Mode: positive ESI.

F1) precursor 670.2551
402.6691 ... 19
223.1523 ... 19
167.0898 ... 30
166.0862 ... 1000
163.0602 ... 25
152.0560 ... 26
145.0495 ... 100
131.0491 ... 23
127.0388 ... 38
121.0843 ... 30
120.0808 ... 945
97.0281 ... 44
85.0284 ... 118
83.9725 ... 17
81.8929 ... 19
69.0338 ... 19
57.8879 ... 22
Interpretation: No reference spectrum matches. Formula: undetermined. Fragments with one fitting formula: 145.0495 C6H9O4+, 120.0808 C8H10N+, 85.0284 C4H5O2+. It comes off at 0.5 min.

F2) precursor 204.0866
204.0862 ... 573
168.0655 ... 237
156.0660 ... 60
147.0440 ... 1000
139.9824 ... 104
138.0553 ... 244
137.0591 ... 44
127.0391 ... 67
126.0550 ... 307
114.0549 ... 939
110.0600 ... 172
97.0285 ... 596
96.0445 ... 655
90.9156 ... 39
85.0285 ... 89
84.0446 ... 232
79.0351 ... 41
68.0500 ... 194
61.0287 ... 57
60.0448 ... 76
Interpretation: Ion formula C8H14NO5+; adduct and structure open. It comes off at 3.0 min.
Peaks:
- m/z 60.0448 C2H6NO+
- m/z 61.0287 C2H5O2+
- m/z 68.0500 C4H6N+
- m/z 84.0446 C4H6NO+
- m/z 85.0285 C4H5O2+
- m/z 96.0445 C5H6NO+
- m/z 97.0285 C5H5O2+
- m/z 110.0600 C6H8NO+ loss of C2H6O4
- m/z 114.0549 C5H8NO2+ loss of C3H6O3
- m/z 126.0550 C6H8NO2+ loss of C2H6O3
- m/z 127.0391 C6H7O3+ loss of C2H7NO2
- m/z 138.0553 C7H8NO2+ loss of CH6O3
- m/z 156.0660 C7H10NO3+ loss of CH4O2
- m/z 168.0655 C8H10NO3+ loss of 2 H2O
- m/z 204.0862 precursor

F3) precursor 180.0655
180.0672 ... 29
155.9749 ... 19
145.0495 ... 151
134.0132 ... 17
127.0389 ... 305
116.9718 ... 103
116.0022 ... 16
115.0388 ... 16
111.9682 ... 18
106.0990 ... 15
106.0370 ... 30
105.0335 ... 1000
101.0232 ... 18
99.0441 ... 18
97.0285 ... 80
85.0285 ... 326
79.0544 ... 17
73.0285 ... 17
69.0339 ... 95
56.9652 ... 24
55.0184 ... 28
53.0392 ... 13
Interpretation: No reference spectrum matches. Tentative formulas, best first: C9H10NO3+ (score 0.81, explains 68%). If right, neutral C9H9NO3, [M+H]+. Assuming C9H10NO3+: fragments: 127.0389 C6H7O3+, 105.0335 C7H5O+, 97.0285 C5H5O2+, 85.0285 C4H5O2+, 69.0339 C4H5O+. Losses from the precursor: C2H5NO2 to 105.0335. It comes off at 1.5 min.

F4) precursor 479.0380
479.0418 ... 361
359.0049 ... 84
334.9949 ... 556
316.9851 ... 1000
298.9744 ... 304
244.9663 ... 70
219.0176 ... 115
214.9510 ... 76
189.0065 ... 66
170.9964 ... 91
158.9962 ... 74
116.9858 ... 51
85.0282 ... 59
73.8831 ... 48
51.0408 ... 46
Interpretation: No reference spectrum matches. Formula: undetermined. Losses from the precursor: C6H10O5 to 316.9851, C6H12O6 to 298.9744. Fragments with one fitting formula: 85.0282 C4H5O2+. It comes off at 1.1 min.

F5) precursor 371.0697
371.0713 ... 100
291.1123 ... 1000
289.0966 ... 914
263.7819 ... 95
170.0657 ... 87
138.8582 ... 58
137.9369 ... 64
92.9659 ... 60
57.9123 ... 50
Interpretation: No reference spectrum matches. Tentative formulas, best first: C18H15N2O5S+ (score 0.22, explains 56%); C19H17ClN2O2P+ (score 0.13, explains 62%). Losses from the precursor: SO3 to 291.1123. It comes off at 3.9 min.

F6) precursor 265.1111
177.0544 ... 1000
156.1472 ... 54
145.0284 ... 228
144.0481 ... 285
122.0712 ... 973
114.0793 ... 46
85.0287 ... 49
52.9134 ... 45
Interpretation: Ion formula C12H17N4OS+; adduct and structure open. Class: Diazines. It comes off at 2.1 min.
Peaks:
- m/z 122.0712 C6H8N3+
- m/z 144.0481 C6H10NOS+

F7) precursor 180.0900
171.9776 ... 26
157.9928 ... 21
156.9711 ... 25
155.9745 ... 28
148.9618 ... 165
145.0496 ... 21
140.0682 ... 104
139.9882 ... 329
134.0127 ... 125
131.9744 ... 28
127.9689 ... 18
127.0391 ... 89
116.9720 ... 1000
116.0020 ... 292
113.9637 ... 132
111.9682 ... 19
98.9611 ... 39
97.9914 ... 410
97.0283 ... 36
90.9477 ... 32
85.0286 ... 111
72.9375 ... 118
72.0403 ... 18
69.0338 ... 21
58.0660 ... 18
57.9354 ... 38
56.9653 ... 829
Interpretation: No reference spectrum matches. Formula: undetermined. It comes off at 3.6 min.

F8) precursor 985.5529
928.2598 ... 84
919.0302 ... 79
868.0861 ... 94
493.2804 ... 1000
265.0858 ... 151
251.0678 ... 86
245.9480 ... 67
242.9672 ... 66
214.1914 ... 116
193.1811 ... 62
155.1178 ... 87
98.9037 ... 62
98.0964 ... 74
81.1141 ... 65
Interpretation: Ion C56H73N8O8+, likely [2M+H]+ of C28H36N4O4; structure open. This ion alone may not settle the call. It comes off at 2.7 min.
Peaks:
- m/z 98.0964 C6H12N+
- m/z 155.1178 C8H15N2O+
- m/z 214.1914 C11H24N3O+
- m/z 251.0678 C12H7N6O+

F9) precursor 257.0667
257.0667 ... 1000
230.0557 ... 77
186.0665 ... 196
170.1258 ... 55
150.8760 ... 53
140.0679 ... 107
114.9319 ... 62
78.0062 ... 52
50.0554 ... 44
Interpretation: Tentative composition C12H9N4O3+. It comes off at 2.7 min.
Peaks:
- m/z 186.0665 C10H8N3O+ loss of C2HNO2
- m/z 230.0557 C11H8N3O3+ loss of HCN
- m/z 257.0667 precursor
Structure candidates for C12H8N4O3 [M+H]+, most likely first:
- 3-phenyl-5H-pyrimido[5,4-d]pyrimidine-4,6,8-trione, O=c1[nH]c(=O)c2ncn(-c3ccccc3)c(=O)c2[nH]1, p=11%
- 7-(4-hydroxyphenyl)-1H-pteridine-2,4-dione, O=c1[nH]c(=O)c2ncc(-c3ccc(O)cc3)nc2[nH]1, p=5%
- none of these, p=84%

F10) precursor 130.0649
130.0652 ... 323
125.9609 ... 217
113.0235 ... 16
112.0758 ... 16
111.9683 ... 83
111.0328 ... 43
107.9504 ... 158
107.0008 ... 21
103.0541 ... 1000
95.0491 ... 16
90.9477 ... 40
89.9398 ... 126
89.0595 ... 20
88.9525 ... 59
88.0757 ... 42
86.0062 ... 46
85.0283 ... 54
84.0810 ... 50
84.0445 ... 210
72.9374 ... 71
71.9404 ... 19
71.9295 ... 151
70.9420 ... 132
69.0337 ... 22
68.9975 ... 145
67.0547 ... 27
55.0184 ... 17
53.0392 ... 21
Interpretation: Ion formula C9H8N+; adduct and structure open. It comes off at 0.5 min.

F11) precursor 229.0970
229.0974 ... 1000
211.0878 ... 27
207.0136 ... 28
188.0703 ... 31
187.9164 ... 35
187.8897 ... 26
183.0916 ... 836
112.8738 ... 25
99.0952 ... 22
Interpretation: Ion C13H13N2O2+, likely [M+H]+ of C13H12N2O2; structure open. It comes off at 2.2 min.
Peaks:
- m/z 183.0916 C12H11N2+ loss of CH2O2
- m/z 229.0974 precursor
Structure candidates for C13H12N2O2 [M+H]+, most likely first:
- CC1=NC(C(=O)O)Cc2c1[nH]c1ccccc21, p=9%
- CC1=NCC(C(=O)O)c2c1[nH]c1ccccc21, p=3%
- 1,2,10,10a-tetrahydrophenazine-1-carboxylic acid, O=C(O)C1CC=CC2=Nc3ccccc3NC21, p=3%
- none of these, p=85%

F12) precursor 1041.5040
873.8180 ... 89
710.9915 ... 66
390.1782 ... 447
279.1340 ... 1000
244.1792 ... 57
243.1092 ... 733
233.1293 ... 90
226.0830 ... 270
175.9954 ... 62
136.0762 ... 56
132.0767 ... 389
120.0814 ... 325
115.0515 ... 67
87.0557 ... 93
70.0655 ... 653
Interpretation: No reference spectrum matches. Formula: undetermined. Fragments with one fitting formula: 136.0762 C8H10NO+, 87.0557 C3H7N2O+, 70.0655 C4H8N+. It comes off at 3.6 min.

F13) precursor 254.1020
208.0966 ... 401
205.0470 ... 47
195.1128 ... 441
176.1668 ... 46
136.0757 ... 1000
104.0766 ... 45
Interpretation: Tentative composition C12H16NO5+. This ion alone may not settle the call. It comes off at 1.6 min.
Peaks:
- m/z 136.0757 C8H10NO+
- m/z 208.0966 C11H14NO3+ loss of CH2O2

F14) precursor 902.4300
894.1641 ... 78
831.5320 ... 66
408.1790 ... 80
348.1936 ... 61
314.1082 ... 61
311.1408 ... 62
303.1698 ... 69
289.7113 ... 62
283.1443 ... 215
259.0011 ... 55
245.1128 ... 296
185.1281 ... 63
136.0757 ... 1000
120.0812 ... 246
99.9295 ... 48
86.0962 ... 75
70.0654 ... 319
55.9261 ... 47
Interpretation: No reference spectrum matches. Formula: undetermined. Fragments with one fitting formula: 136.0757 C8H10NO+, 120.0812 C8H10N+, 86.0962 C5H12N+, 70.0654 C4H8N+. It comes off at 3.3 min.

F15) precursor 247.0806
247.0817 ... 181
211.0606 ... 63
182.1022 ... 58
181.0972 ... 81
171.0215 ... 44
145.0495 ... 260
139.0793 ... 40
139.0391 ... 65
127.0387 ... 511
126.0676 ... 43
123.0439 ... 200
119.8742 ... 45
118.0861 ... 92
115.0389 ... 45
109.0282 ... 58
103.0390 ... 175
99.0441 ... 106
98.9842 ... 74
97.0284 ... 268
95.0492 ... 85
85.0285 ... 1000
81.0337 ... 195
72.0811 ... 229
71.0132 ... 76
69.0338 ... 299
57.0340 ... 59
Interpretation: Tentative composition C10H15O7+. The call may need more than this one scan. It comes off at 0.5 min.
Peaks:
- m/z 57.0340 C3H5O+
- m/z 69.0338 C4H5O+
- m/z 71.0132 C3H3O2+
- m/z 81.0337 C5H5O+
- m/z 85.0285 C4H5O2+
- m/z 95.0492 C6H7O+
- m/z 97.0284 C5H5O2+
- m/z 99.0441 C5H7O2+
- m/z 103.0390 C4H7O3+
- m/z 109.0282 C6H5O2+
- m/z 115.0389 C5H7O3+
- m/z 123.0439 C7H7O2+
- m/z 127.0387 C6H7O3+
- m/z 139.0391 C7H7O3+
- m/z 145.0495 C6H9O4+
- m/z 211.0606 C10H11O5+ loss of 2 H2O
- m/z 247.0817 precursor

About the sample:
Instrument: Q Exactive
Preparation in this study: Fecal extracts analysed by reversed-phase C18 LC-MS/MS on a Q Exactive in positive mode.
Run type: medium control
Study: ONR Primary - Rat - fecal
